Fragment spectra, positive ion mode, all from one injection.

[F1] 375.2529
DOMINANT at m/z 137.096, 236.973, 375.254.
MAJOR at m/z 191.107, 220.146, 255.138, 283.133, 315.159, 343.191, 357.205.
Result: Ion formula C23H35O4+; adduct and structure open. Retention 10.1 min.

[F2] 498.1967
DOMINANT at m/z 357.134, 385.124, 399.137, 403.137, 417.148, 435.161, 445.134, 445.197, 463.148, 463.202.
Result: Ion formula C23H32NO11+; adduct and structure open. Retention 5.5 min.

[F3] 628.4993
DOMINANT at m/z 89.060 [C4H9O2+], 133.086 [C6H13O3+].
MAJOR at m/z 177.112 [C8H17O4+], 415.254.
MINOR at m/z 87.045 [C4H7O2+], 221.138 [C10H21O5+].
TRACE at m/z 283.175, 327.202, 371.228.
Result: [M+NH4]+ of C32H66O10; a weak lead is CCCCCCCCCCCCCCOCCOCCOCCOCCOCCOCCOCCOCCOCCO or something close to it. Class: Organooxygen compounds. Retention 11.2 min.
Ranked candidates for C32H66O10 [M+NH4]+: CCCCCCCCCCCCCCOCCOCCOCCOCCOCCOCCOCCOCCOCCO: 0.66; other: 0.34

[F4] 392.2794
DOMINANT at m/z 100.113 [C6H14N+], 135.117 [C10H15+], 149.023 [C8H5O3+], 251.047, 252.050, 322.130.
MAJOR at m/z 107.086 [C8H11+], 121.101 [C9H13+], 301.180, 343.191.
Result: Tentative composition C23H38NO4+. Retention 10.6 min.

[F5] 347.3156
DOMINANT at m/z 89.060.
MAJOR at m/z 151.097 [C6H15O4+].
MINOR at m/z 85.102 [C6H13+], 95.086 [C7H11+], 97.101 [C7H13+], 107.086 [C8H11+], 109.102 [C8H13+], 121.102 [C9H13+], 159.117, 171.117.
Result: [M+H]+ of C20H42O4; a weak lead is 2-[2-(2-tetradecoxyethoxy)ethoxy]ethanol, CCCCCCCCCCCCCCOCCOCCOCCO or something close to it. Class: Organooxygen compounds. Retention 11.2 min.
Ranked candidates for C20H42O4 [M+H]+: 2-[2-(2-tetradecoxyethoxy)ethoxy]ethanol, CCCCCCCCCCCCCCOCCOCCOCCO: 0.69; other: 0.31

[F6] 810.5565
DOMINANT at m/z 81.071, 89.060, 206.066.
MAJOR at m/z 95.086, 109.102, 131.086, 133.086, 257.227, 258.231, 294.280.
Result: Small ions: 133.086 C6H13O3+, 131.086 C10H11+, 109.102 C8H13+, 95.086 C7H11+, 89.060 C4H9O2+, 81.071 C6H9+. No formula scored well. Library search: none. Retention 10.6 min.

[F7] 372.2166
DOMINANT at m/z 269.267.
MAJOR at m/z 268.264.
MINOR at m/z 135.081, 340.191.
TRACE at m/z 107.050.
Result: Tentative composition C22H30NO4+. Another ion of the same compound would help confirm this. Some main peaks are unassigned, so the spectrum may be mixed. Retention 9.6 min.

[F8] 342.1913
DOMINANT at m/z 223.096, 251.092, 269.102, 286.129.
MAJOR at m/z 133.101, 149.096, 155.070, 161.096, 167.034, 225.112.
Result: C17H28NO6+; most likely C17H24O6 as [M+NH4]+. No structure assigned. Retention 9.7 min.

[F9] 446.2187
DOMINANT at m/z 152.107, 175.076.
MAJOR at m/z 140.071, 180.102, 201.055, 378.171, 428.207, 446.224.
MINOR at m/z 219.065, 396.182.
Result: Small ions: 152.107 C9H14NO+, 140.071 C7H10NO2+. Candidate ion formulas, none certain: C24H32NO7+ (88% of fragment height). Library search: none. Retention 8.1 min.

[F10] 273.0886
DOMINANT at m/z 175.016 [C6H8O4P+ (C6H10O lost)], 187.016 [C7H8O4P+ (C5H10O lost)], 215.047 [C9H12O4P+ (C3H6O lost)].
MAJOR at m/z 99.081 [C6H11O+].
MINOR at m/z 95.050 [C6H7O+], 98.985 [H4O4P+], 115.055 [C9H7+], 117.070 [C9H9+], 205.026 [C7H10O5P+ (C5H8 lost)], 273.088 [C12H18O5P+ precursor].
Result: Tentative composition C12H18O5P+. Retention 7.6 min.

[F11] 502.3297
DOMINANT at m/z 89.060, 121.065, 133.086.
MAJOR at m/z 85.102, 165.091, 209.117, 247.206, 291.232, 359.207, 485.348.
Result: Small ions: 133.086 C6H13O3+, 121.065 C8H9O+, 89.060 C4H9O2+, 85.102 C6H13+. No formula scored well. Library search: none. Retention 10.6 min.

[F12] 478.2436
DOMINANT at m/z 140.071 [C7H10NO2+].
MAJOR at m/z 198.113 [C10H16NO3+], 201.055 [C12H9O3+], 206.118 [C12H16NO2+], 443.205.
MINOR at m/z 180.102 [C10H14NO2+], 378.170 [C23H24NO4+], 429.198, 461.218 [C25H33O8+ (NH3 lost)], 478.238.
Result: Tentative composition C25H36NO8+. Retention 8.6 min.

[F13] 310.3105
DOMINANT at m/z 310.311 [C20H40NO+ precursor].
MAJOR at m/z 81.071 [C6H9+], 83.086 [C6H11+], 95.086 [C7H11+], 97.102 [C7H13+], 109.101 [C8H13+], 111.117 [C8H15+], 135.117 [C10H15+], 275.273, 293.284 [C20H37O+ (NH3 lost)].
Result: Likely the lipid FA 20:1 amide (C20H39NO, [M+H]+). Retention 11.7 min.

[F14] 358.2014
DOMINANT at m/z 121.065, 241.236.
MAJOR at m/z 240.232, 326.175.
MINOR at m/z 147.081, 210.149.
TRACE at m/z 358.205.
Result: Tentative composition C21H28NO4+. Another ion of the same compound would help confirm this. Retention 9.1 min.

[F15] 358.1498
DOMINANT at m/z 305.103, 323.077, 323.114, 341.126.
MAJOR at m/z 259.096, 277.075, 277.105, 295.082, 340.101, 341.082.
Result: Neutral losses: NH3 to 341.126, H2O + NH3 to 323.114. No formula scored well. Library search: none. Retention 2.0 min.

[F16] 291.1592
DOMINANT at m/z 89.060, 231.139 [C15H19O2+ (C2H4O2 lost)], 249.185, 291.159 [C17H23O4+ precursor].
MAJOR at m/z 151.097 [C6H15O4+], 171.117 [C13H15+], 217.122, 231.174, 259.169, 273.185.
Result: Ion formula C17H23O4+; adduct and structure open. Retention 10.2 min.

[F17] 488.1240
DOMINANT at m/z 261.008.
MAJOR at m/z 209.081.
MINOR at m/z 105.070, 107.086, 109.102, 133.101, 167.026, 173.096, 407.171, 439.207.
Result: Small ions: 109.102 C8H13+, 107.086 C8H11+, 105.070 C8H9+. No formula scored well. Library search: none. Retention 9.9 min.

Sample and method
Source given for the study: environmental samples
MS platform: Q Exactive
Study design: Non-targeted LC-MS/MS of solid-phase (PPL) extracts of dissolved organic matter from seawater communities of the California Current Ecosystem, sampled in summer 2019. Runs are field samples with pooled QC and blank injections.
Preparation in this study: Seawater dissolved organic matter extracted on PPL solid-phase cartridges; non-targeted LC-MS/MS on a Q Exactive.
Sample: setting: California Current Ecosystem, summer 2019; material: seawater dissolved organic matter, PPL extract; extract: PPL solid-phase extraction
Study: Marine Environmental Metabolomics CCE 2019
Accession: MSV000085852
